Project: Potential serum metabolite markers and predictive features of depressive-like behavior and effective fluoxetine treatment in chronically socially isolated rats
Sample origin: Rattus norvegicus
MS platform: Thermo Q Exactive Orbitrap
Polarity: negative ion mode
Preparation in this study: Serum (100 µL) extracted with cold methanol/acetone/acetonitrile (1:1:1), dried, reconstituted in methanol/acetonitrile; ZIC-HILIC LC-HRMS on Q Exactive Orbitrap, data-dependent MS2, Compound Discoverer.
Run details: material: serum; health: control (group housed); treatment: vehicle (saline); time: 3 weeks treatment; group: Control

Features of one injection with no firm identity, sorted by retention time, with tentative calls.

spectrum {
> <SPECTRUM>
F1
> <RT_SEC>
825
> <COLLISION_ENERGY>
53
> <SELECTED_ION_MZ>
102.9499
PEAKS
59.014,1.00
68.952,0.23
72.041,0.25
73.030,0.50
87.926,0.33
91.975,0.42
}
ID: Formula: undetermined. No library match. The spectrum may be mixed.

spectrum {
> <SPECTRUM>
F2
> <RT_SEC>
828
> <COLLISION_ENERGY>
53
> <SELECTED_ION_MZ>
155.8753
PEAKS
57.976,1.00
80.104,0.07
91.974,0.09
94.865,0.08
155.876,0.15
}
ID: Likely inorganic or metal-containing ion.

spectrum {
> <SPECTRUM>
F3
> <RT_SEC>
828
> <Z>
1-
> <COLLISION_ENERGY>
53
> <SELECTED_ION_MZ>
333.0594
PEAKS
58.975,0.06
72.034,0.05
78.959,1.00 <O3P->
152.997,0.09 <C3H6O5P->
281.236,0.06
333.058,0.21 <C9H18O11P- (precursor)>
}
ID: C9H18O11P-; most likely C9H19O11P as [M-H]-. No structure assigned. A better scan would help confirm this.
Possible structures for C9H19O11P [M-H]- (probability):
  0.34 Glycerylphosphoinositol, O=P(O)(OCC(O)CO)OC1C(O)C(O)C(O)C(O)C1O
  0.05 O=P(O)(OCC(O)CO)OC1OC(CO)C(O)C(O)C1O
  0.03 O=P(O)(OC(CO)CO)OC1C(O)C(O)C(O)C(O)C1O (in silico)
  0.58 none of these
